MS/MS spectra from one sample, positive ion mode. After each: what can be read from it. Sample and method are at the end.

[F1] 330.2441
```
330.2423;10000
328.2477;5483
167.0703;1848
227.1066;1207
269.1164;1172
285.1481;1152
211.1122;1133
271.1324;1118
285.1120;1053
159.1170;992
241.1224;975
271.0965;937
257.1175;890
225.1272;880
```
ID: Best ion formula, uncertain: C21H32NO2+. RT 5.8 min.

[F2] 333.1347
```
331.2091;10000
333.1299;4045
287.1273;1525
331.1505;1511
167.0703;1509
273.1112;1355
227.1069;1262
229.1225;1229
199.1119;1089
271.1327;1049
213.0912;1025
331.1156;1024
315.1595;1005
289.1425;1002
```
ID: Best ion formula, uncertain: C18H21O6+. RT 5.8 min.

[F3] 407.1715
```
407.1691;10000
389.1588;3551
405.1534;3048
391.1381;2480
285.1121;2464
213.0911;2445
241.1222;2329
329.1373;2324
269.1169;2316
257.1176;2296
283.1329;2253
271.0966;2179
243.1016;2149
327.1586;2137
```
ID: Best ion formula, uncertain: C21H27O8+. RT 5.8 min.
Assigned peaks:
  213.0911 = C14H13O2+ (C7H14O6 lost)
  241.1222 = C16H17O2+ (C5H10O6 lost)
  243.1016 = C15H15O3+ (C6H12O5 lost)
  257.1176 = C16H17O3+ (C5H10O5 lost)
  269.1169 = C17H17O3+ (C4H10O5 lost)
  271.0966 = C16H15O4+ (C5H12O4 lost)
  283.1329 = C18H19O3+ (C3H8O5 lost)
  285.1121 = C17H17O4+ (C4H10O4 lost)
  327.1586 = C20H23O4+ (CH4O4 lost)
  389.1588 = C21H25O7+ (H2O lost)
  391.1381 = C20H23O8+ (CH4 lost)
  407.1691 = C21H27O8+ precursor

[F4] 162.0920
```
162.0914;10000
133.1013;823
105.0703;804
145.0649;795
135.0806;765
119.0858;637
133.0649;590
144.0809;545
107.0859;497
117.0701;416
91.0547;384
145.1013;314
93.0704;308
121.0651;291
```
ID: Ion formula C10H12NO+; adduct and structure open. RT 5.8 min.
Assigned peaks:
  91.0547 = C7H7+ (C3H5NO lost)
  93.0704 = C7H9+ (C3H3NO lost)
  105.0703 = C8H9+ (C2H3NO lost)
  107.0859 = C8H11+ (C2HNO lost)
  117.0701 = C9H9+ (CH3NO lost)
  119.0858 = C9H11+ (HNCO lost)
  121.0651 = C8H9O+ (C2H3N lost)
  133.0649 = C9H9O+ (CH3N lost)
  135.0806 = C9H11O+ (HCN lost)
  144.0809 = C10H10N+ (H2O lost)
  145.0649 = C10H9O+ (NH3 lost)
  162.0914 = C10H12NO+ precursor

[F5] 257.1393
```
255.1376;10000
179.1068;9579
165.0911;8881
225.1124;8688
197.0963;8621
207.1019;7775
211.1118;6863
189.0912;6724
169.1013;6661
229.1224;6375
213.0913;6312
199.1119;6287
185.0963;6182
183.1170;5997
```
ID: Best ion formula, uncertain: C13H21O5+. RT 5.9 min.

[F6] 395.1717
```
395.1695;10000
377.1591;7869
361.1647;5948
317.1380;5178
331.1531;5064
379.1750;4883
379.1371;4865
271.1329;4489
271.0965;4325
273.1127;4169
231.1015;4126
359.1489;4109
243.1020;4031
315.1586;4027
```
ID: Best ion formula, uncertain: C20H27O8+. RT 6.0 min.
Assigned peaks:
  231.1015 = C14H15O3+ (C6H12O5 lost)
  243.1020 = C15H15O3+ (C5H12O5 lost)
  271.1329 = C17H19O3+ (C3H8O5 lost)
  273.1127 = C16H17O4+ (C4H10O4 lost)
  315.1586 = C19H23O4+ (CH4O4 lost)
  317.1380 = C18H21O5+ (C2H6O3 lost)
  359.1489 = C20H23O6+ (2 H2O lost)
  377.1591 = C20H25O7+ (H2O lost)
  395.1695 = C20H27O8+ precursor

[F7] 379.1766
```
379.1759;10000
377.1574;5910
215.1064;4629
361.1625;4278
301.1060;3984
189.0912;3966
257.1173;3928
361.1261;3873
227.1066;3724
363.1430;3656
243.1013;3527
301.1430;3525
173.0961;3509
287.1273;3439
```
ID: Ion formula C20H27O7+; adduct and structure open. RT 6.0 min.
Assigned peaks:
  173.0961 = C12H13O+
  189.0912 = C12H13O2+ (C8H14O5 lost)
  215.1064 = C14H15O2+ (C6H12O5 lost)
  227.1066 = C15H15O2+ (C5H12O5 lost)
  243.1013 = C15H15O3+ (C5H12O4 lost)
  257.1173 = C16H17O3+ (C4H10O4 lost)
  287.1273 = C17H19O4+ (C3H8O3 lost)
  301.1430 = C18H21O4+ (C2H6O3 lost)
  379.1759 = C20H27O7+ precursor

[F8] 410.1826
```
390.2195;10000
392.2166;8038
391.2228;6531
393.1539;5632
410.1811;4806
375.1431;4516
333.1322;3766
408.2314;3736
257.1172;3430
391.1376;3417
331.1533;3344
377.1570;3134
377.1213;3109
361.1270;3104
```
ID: Best ion formula, uncertain: C20H28NO8+. RT 6.0 min.

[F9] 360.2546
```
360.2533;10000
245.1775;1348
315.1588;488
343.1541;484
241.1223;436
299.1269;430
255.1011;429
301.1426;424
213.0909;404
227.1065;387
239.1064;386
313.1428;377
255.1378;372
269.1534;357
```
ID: Best ion formula, uncertain: C22H34NO3+. RT 6.0 min.

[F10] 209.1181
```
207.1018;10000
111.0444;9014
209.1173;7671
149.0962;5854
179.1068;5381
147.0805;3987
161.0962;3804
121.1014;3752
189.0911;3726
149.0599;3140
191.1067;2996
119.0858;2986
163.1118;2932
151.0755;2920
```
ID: Ion formula C12H17O3+; adduct and structure open. RT 6.1 min.
Assigned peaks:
  111.0444 = C6H7O2+ (C6H10O lost)
  119.0858 = C9H11+ (C3H6O3 lost)
  121.1014 = C9H13+ (C3H4O3 lost)
  147.0805 = C10H11O+ (C2H6O2 lost)
  149.0599 = C9H9O2+ (C3H8O lost)
  149.0962 = C10H13O+ (C2H4O2 lost)
  151.0755 = C9H11O2+ (C3H6O lost)
  161.0962 = C11H13O+ (CH4O2 lost)
  163.1118 = C11H15O+ (CH2O2 lost)
  179.1068 = C11H15O2+ (CH2O lost)
  191.1067 = C12H15O2+ (H2O lost)
  209.1173 = C12H17O3+ precursor

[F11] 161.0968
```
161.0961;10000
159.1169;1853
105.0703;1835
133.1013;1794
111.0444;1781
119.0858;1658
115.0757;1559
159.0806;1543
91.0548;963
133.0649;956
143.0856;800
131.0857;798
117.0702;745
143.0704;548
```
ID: Ion formula C11H13O+; adduct and structure open. RT 6.1 min.
Assigned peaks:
  91.0548 = C7H7+ (C4H6O lost)
  105.0703 = C8H9+ (C3H4O lost)
  117.0702 = C9H9+ (C2H4O lost)
  119.0858 = C9H11+ (C2H2O lost)
  131.0857 = C10H11+ (CH2O lost)
  133.0649 = C9H9O+ (C2H4 lost)
  133.1013 = C10H13+ (CO lost)
  143.0856 = C11H11+ (H2O lost)
  161.0961 = C11H13O+ precursor

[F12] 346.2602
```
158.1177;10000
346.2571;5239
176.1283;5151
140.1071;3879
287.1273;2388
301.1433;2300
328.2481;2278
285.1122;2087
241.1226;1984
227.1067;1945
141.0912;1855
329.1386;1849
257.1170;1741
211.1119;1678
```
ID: Precursor loses H2O to 328.2481. Ranked ion formulas (unconfirmed): C18H36NO5+ 0.82. Top candidate: [M+H]+ of C18H35NO5. If C18H36NO5+: fragment formulas: 328.2481 C18H34NO4+, 176.1283 C8H18NO3+, 158.1177 C8H16NO2+, 141.0912 C8H13O2+, 140.1071 C8H14NO+. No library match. RT 6.1 min.

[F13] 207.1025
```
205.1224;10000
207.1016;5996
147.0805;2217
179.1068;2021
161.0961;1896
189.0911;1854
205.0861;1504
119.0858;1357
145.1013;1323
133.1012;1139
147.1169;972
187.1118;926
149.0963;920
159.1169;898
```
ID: Ion formula C12H15O3+; adduct and structure open. RT 6.1 min.
Assigned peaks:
  119.0858 = C9H11+ (C3H4O3 lost)
  133.1012 = C10H13+ (C2H2O3 lost)
  145.1013 = C11H13+ (CH2O3 lost)
  147.0805 = C10H11O+ (C2H4O2 lost)
  149.0963 = C10H13O+ (C2H2O2 lost)
  161.0961 = C11H13O+ (CH2O2 lost)
  179.1068 = C11H15O2+ (CO lost)
  189.0911 = C12H13O2+ (H2O lost)
  207.1016 = C12H15O3+ precursor

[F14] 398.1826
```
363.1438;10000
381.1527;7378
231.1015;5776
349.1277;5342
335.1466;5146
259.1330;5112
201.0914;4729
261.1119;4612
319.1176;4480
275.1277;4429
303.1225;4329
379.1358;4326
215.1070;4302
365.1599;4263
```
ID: Best ion formula, uncertain: C19H28NO8+. RT 6.1 min.
Assigned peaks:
  201.0914 = C13H13O2+ (C6H15NO6 lost)
  215.1070 = C14H15O2+ (C5H13NO6 lost)
  231.1015 = C14H15O3+ (C5H13NO5 lost)
  259.1330 = C16H19O3+ (C3H9NO5 lost)
  261.1119 = C15H17O4+ (C4H11NO4 lost)
  275.1277 = C16H19O4+ (C3H9NO4 lost)
  303.1225 = C17H19O5+ (C2H9NO3 lost)
  319.1176 = C17H19O6+ (C2H9NO2 lost)
  349.1277 = C18H21O7+ (CH7NO lost)
  363.1438 = C19H23O7+ (H2O + NH3 lost)

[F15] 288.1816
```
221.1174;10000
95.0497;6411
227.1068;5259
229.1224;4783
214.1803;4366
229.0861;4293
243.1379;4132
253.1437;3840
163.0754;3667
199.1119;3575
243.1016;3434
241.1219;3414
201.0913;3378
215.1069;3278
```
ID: Best ion formula, uncertain: C14H26NO5+. RT 6.1 min.

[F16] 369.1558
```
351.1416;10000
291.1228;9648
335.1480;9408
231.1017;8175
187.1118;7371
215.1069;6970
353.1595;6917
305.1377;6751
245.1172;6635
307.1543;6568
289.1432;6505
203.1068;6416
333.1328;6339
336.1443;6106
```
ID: Likely formula C18H24O8 ([M+H]+, ion C18H25O8+). RT 6.1 min.
Assigned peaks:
  187.1118 = C13H15O+ (C5H10O7 lost)
  203.1068 = C13H15O2+ (C5H10O6 lost)
  215.1069 = C14H15O2+ (C4H10O6 lost)
  231.1017 = C14H15O3+ (C4H10O5 lost)
  245.1172 = C15H17O3+ (C3H8O5 lost)
  289.1432 = C17H21O4+ (CH4O4 lost)
  291.1228 = C16H19O5+ (C2H6O3 lost)
  305.1377 = C17H21O5+ (CH2O2 + H2O lost)
  307.1543 = C17H23O5+ (CH2O3 lost)
  333.1328 = C18H21O6+ (2 H2O lost)

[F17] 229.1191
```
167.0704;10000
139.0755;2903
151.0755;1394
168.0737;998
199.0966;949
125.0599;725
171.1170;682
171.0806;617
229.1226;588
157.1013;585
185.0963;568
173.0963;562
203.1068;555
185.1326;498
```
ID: Best ion formula, uncertain: C10H17N2O4+. RT 6.2 min.
Assigned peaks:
  125.0599 = C7H9O2+ (C3H8N2O2 lost)
  139.0755 = C8H11O2+ (C2H6N2O2 lost)
  151.0755 = C9H11O2+ (CH6N2O2 lost)
  167.0704 = C9H11O3+ (CH6N2O lost)

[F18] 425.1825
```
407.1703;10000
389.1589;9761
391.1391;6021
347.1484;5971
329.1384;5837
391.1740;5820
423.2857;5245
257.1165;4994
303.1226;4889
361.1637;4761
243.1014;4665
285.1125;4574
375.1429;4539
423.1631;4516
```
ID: Best ion formula, uncertain: C21H29O9+. RT 6.2 min.
Assigned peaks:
  243.1014 = C15H15O3+ (C6H14O6 lost)
  303.1226 = C17H19O5+ (C4H10O4 lost)
  329.1384 = C19H21O5+ (C2H8O4 lost)
  347.1484 = C19H23O6+ (C2H6O3 lost)
  389.1589 = C21H25O7+ (2 H2O lost)
  391.1391 = C20H23O8+ (CH6O lost)
  407.1703 = C21H27O8+ (H2O lost)

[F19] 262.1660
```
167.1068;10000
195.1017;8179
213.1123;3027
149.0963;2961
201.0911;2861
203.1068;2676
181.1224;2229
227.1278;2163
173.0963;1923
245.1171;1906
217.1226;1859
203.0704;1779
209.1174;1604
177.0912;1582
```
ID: Best ion formula, uncertain: C12H24NO5+. RT 6.2 min.
Assigned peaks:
  149.0963 = C10H13O+ (C2H11NO4 lost)
  167.1068 = C10H15O2+ (C2H9NO3 lost)
  173.0963 = C12H13O+ (H11NO4 lost)
  177.0912 = C11H13O2+ (CH11NO3 lost)
  181.1224 = C11H17O2+ (CH7NO3 lost)
  195.1017 = C11H15O3+ (CH9NO2 lost)
  209.1174 = C12H17O3+ (2 H2O + NH3 lost)
  213.1123 = C11H17O4+ (CH7NO lost)
  227.1278 = C12H19O4+ (H2O + NH3 lost)

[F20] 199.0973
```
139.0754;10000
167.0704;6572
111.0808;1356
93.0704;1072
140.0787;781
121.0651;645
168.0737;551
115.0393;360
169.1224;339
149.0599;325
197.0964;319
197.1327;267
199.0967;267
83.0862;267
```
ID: Likely formula C10H14O4 ([M+H]+, ion C10H15O4+). RT 6.3 min.
Assigned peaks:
  93.0704 = C7H9+ (C3H6O4 lost)
  111.0808 = C7H11O+ (C3H4O3 lost)
  121.0651 = C8H9O+ (C2H6O3 lost)
  139.0754 = C8H11O2+ (C2H4O2 lost)
  167.0704 = C9H11O3+ (CH4O lost)
  199.0967 = C10H15O4+ precursor

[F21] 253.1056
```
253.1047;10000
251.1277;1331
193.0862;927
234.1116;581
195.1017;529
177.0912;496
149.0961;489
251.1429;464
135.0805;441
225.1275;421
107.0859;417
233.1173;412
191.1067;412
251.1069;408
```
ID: Ion formula C11H18NaO5+; adduct and structure open. This ion alone may not settle the call. RT 6.3 min.

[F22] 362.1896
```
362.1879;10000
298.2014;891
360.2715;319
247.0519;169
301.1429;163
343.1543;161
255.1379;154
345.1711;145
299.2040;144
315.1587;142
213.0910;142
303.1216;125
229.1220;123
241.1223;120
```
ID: No confident formula. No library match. RT 6.3 min.

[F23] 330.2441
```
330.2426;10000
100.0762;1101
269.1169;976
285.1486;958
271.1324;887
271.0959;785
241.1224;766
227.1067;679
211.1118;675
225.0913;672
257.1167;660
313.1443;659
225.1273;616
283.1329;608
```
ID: Best ion formula, uncertain: C21H32NO2+. RT 6.3 min.

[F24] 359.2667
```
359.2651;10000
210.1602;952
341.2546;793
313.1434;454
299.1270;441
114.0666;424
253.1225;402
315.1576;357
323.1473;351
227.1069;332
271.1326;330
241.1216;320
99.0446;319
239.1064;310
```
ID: Best ion formula, uncertain: C17H35N4O4+. RT 6.3 min.

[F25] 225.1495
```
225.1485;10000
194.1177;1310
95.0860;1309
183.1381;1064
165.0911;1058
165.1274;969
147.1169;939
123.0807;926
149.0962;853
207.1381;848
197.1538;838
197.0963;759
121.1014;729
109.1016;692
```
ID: Likely formula C13H20O3 ([M+H]+, ion C13H21O3+). RT 6.3 min.
Assigned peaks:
  95.0860 = C7H11+ (C6H10O3 lost)
  109.1016 = C8H13+ (C5H8O3 lost)
  121.1014 = C9H13+ (C4H8O3 lost)
  123.0807 = C8H11O+ (C5H10O2 lost)
  147.1169 = C11H15+ (C2H6O3 lost)
  149.0962 = C10H13O+ (C3H8O2 lost)
  165.0911 = C10H13O2+ (C3H8O lost)
  165.1274 = C11H17O+ (C2H4O2 lost)
  183.1381 = C11H19O2+ (C2H2O lost)
  197.1538 = C12H21O2+ (CO lost)
  207.1381 = C13H19O2+ (H2O lost)
  225.1485 = C13H21O3+ precursor

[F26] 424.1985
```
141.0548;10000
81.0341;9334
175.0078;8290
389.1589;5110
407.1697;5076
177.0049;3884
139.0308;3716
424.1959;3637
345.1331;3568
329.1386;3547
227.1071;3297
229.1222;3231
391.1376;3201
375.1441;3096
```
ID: Best ion formula, uncertain: C21H30NO8+. RT 6.3 min.
Assigned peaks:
  81.0341 = C5H5O+
  141.0548 = C7H9O3+
  227.1071 = C15H15O2+ (C6H15NO6 lost)
  229.1222 = C15H17O2+ (C6H13NO6 lost)
  329.1386 = C19H21O5+ (C2H9NO3 lost)
  345.1331 = C19H21O6+ (C2H9NO2 lost)
  375.1441 = C20H23O7+ (CH7NO lost)
  389.1589 = C21H25O7+ (H2O + NH3 lost)
  407.1697 = C21H27O8+ (NH3 lost)
  424.1959 = C21H30NO8+ precursor

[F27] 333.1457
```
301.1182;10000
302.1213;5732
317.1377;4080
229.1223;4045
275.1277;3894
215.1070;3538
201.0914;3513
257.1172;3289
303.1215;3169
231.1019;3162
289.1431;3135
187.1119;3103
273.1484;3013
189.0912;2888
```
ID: Precursor loses CH4O to 301.1182. No confident formula. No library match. RT 6.3 min.

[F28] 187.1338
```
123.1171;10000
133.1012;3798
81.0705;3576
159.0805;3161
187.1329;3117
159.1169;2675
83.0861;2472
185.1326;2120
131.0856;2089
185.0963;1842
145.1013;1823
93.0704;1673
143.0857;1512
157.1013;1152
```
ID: Best ion formula, uncertain: C10H19O3+. The call may need more than this one scan. RT 6.4 min.
Assigned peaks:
  81.0705 = C6H9+ (C4H10O3 lost)
  83.0861 = C6H11+ (C4H8O3 lost)
  93.0704 = C7H9+ (C3H10O3 lost)
  123.1171 = C9H15+ (CH2O2 + H2O lost)
  133.1012 = C10H13+ (3 H2O lost)
  187.1329 = C10H19O3+ precursor

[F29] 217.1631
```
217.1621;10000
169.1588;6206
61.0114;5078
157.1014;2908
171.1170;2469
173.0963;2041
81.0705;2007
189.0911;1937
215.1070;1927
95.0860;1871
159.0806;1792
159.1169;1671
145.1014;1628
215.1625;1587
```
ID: Precursor loses CH4S to 169.1588. No confident formula. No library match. RT 6.4 min.

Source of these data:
Listed for the study as a whole: Synechococcus, environmental samples
Mass spectrometer: Q Exactive HF-X
Preparation in this study: Solid-phase extracted (PPL) marine DOM samples; LC-MS/MS on Q Exactive HF-X, positive ionisation, MS2 acquisition.
Run details: method: positive mode, MS2, Q Exactive HF-X
Data set: DOM Interlab-LCMS 2021 - lab 18
